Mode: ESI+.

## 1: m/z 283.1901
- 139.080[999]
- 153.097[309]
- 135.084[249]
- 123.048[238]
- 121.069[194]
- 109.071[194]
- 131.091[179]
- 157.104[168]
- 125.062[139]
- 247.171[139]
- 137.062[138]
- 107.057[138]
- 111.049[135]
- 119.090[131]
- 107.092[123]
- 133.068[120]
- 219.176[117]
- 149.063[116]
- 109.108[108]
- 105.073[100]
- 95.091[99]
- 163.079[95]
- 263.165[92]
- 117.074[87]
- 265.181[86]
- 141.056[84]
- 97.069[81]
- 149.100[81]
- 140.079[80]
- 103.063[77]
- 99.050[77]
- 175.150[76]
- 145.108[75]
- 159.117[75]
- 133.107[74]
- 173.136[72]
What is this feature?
Ion formula C16H27O4+; adduct and structure open. A better scan would help confirm this. Some main peaks are unassigned, so the spectrum may be mixed. Retention 3.7 min.

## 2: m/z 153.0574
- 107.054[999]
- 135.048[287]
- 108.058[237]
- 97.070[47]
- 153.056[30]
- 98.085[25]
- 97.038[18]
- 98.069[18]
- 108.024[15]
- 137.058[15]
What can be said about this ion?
Precursor loses H2O to 135.048, CH2O2 to 107.054. Candidate ion formulas, none certain: C5H13O3S+ 0.75. If right, neutral C5H12O3S, [M+H]+. Under C5H13O3S+: assigned ions: 135.048 C5H11O2S+, 107.054 C4H11OS+. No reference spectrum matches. Retention 3.8 min.

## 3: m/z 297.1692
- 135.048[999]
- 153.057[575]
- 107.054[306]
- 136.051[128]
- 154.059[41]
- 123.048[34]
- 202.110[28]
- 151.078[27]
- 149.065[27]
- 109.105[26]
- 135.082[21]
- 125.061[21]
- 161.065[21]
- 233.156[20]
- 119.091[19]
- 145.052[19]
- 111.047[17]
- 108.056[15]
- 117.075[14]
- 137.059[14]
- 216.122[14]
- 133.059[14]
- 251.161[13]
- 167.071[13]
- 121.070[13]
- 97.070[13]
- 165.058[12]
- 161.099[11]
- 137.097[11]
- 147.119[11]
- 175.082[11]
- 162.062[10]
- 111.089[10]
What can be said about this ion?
Tentative composition C16H25O5+. Some main peaks are unassigned, so the spectrum may be mixed. Retention 3.8 min.

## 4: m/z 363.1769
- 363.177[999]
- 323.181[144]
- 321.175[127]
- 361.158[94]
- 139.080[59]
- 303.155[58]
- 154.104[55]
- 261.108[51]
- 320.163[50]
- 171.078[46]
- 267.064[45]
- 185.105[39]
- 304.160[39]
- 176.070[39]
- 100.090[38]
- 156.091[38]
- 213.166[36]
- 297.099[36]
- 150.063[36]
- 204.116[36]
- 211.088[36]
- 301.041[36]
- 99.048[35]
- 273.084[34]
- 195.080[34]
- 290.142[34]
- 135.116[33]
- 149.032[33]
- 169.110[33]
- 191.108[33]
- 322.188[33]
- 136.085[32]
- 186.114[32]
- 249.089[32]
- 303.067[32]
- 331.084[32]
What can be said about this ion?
Tentative composition C18H28NaO6+. Retention 3.9 min.

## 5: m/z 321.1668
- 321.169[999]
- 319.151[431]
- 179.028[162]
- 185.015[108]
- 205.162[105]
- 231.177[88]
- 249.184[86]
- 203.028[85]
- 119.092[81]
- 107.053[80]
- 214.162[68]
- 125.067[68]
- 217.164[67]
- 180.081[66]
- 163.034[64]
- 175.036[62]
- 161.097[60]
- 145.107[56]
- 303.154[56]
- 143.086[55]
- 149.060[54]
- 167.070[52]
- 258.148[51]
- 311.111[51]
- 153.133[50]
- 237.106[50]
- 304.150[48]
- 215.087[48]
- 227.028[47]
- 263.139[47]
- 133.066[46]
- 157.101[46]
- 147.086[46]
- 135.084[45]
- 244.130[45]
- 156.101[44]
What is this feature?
Ion formula C16H26NaO5+; adduct and structure open. Another ion of the same compound would help confirm this. Retention 3.9 min.

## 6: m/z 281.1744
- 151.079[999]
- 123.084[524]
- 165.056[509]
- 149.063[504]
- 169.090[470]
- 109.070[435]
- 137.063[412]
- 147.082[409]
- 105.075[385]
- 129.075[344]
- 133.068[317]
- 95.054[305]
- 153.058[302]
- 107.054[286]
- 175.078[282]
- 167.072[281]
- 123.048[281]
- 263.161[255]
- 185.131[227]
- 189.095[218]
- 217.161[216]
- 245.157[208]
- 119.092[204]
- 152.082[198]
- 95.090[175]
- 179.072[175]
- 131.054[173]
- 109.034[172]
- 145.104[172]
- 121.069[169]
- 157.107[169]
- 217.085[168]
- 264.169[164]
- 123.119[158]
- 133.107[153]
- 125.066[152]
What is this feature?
Ion formula C16H25O4+; adduct and structure open. Some main peaks are unassigned, so the spectrum may be mixed. Retention 3.9 min.

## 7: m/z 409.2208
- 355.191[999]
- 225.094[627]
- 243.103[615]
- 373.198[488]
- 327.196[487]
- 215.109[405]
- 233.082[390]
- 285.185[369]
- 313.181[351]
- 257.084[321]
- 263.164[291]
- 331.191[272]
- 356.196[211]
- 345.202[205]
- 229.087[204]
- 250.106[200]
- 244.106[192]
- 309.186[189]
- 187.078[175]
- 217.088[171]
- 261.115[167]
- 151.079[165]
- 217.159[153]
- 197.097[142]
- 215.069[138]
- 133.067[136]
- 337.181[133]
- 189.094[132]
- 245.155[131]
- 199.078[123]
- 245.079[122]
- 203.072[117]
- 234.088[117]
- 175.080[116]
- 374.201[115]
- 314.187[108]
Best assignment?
Tentative composition C22H33O7+. Retention 3.9 min.
Fragment ions: 187.078 = C12H11O2+ | 197.097 = C14H13O+ | 199.078 = C13H11O2+ | 203.072 = C12H11O3+ | 215.109 = C14H15O2+ loss of C8H18O5 | 217.088 = C13H13O3+ loss of C9H20O4 | 217.159 = C15H21O+ loss of C7H12O6 | 233.082 = C13H13O4+ loss of C9H20O3 | 245.155 = C16H21O2+ loss of C6H12O5 | 261.115 = C15H17O4+ loss of C7H16O3 | 263.164 = C16H23O3+ loss of C6H10O4 | 285.185 = C19H25O2+ loss of C3H8O5 | 309.186 = C21H25O2+ loss of CH8O5 | 313.181 = C20H25O3+ loss of C2H8O4 | 327.196 = C21H27O3+ loss of CH6O4 | 331.191 = C20H27O4+ loss of C2H6O3 | 337.181 = C22H25O3+ loss of H8O4 | 355.191 = C22H27O4+ loss of 3 H2O

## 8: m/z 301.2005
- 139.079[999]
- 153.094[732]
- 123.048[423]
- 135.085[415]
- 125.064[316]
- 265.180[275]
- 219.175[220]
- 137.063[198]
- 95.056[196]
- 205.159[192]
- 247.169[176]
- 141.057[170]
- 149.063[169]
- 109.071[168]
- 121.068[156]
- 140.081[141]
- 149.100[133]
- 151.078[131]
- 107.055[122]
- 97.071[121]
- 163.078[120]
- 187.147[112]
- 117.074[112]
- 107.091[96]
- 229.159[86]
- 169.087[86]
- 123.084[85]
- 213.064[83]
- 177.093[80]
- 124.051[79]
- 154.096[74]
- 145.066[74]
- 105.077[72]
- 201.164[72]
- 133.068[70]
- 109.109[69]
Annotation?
C16H29O5+; most likely C16H28O5 as [M+H]+. No structure assigned. Some main peaks are unassigned, so the spectrum may be mixed. Retention 4.0 min.

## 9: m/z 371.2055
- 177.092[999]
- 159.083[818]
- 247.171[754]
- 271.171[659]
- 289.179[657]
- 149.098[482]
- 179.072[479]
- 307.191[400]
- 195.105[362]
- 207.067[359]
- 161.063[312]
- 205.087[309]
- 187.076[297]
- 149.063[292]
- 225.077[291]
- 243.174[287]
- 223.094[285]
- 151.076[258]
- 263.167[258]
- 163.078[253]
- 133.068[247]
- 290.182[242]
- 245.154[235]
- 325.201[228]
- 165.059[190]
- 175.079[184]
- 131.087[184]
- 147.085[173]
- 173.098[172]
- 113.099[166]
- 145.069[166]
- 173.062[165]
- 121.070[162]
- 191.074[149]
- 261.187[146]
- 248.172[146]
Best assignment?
C19H31O7+; most likely C19H30O7 as [M+H]+. No structure assigned. Retention 4.2 min.

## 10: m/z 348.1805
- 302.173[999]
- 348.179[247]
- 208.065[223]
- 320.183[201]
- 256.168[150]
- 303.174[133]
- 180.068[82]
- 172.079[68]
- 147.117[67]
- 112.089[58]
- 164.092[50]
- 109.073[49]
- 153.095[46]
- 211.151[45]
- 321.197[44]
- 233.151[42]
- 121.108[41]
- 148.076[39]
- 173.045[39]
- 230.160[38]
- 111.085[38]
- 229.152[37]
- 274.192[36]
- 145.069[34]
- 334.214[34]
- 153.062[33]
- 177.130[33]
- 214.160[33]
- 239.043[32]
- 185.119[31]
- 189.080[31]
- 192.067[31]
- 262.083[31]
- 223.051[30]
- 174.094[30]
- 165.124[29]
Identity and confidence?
Tentative composition C19H26NO5+. Retention 4.3 min.

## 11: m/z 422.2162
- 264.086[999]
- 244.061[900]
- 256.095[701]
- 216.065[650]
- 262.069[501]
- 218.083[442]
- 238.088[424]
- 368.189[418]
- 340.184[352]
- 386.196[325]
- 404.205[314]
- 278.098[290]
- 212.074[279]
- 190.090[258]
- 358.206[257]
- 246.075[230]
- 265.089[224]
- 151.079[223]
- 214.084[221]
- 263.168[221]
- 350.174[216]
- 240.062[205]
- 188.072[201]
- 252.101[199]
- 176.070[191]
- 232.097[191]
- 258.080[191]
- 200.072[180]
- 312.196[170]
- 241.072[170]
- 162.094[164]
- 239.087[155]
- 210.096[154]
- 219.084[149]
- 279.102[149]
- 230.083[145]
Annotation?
Precursor loses 2 H2O to 386.196, 3 H2O to 368.189. No formula scored well. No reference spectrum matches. Retention 4.3 min.

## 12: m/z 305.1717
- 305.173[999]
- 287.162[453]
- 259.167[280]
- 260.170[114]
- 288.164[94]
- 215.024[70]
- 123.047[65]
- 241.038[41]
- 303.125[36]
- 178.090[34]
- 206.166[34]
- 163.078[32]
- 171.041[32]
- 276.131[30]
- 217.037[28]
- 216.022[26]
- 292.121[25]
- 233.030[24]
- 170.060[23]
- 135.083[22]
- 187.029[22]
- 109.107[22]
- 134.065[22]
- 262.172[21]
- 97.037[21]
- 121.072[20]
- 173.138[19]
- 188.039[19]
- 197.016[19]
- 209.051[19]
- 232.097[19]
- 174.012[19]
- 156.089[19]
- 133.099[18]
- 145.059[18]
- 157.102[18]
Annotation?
Tentative composition C16H26NaO4+. Retention 4.3 min.
Fragment ions: 259.167 = C15H24NaO2+ loss of CH2O2 | 287.162 = C16H24NaO3+ loss of H2O | 305.173 = precursor

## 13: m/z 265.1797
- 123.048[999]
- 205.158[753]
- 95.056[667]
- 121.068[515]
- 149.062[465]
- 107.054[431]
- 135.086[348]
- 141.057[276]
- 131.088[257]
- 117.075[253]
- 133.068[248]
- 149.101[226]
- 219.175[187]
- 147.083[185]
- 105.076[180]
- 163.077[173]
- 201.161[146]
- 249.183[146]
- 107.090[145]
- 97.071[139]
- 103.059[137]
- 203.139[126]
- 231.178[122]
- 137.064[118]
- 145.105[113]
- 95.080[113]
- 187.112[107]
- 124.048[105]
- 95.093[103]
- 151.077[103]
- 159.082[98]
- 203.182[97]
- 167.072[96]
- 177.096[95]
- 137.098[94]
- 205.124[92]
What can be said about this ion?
Ion formula C16H25O3+; adduct and structure open. Some main peaks are unassigned, so the spectrum may be mixed. Retention 4.4 min.

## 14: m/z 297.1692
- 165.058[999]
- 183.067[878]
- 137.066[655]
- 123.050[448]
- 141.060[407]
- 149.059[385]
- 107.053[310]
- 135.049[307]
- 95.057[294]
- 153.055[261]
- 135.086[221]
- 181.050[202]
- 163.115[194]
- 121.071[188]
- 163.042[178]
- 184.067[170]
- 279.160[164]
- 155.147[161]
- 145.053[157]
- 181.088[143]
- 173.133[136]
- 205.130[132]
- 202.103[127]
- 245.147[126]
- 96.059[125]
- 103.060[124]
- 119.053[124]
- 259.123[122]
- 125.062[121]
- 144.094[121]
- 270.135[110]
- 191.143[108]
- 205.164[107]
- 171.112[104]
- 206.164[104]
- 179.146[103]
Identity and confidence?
C16H25O5+; most likely C16H24O5 as [M+H]+. No structure assigned. Some main peaks are unassigned, so the spectrum may be mixed. Retention 4.4 min.

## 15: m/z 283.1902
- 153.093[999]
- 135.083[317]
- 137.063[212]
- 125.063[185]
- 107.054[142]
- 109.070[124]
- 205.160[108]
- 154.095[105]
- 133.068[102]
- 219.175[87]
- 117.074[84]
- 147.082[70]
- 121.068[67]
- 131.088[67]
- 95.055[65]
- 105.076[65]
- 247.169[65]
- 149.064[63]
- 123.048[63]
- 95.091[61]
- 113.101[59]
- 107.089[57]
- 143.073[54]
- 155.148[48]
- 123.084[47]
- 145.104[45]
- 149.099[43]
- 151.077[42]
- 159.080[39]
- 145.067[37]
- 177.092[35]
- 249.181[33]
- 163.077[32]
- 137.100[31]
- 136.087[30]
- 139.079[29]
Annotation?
Ion formula C16H27O4+; adduct and structure open. Some main peaks are unassigned, so the spectrum may be mixed. Retention 4.4 min.

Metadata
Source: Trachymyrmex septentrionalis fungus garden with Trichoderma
Instrument: impact
Sample: material: fungus garden; extract: dichloromethane-methanol 2:1
Dataset: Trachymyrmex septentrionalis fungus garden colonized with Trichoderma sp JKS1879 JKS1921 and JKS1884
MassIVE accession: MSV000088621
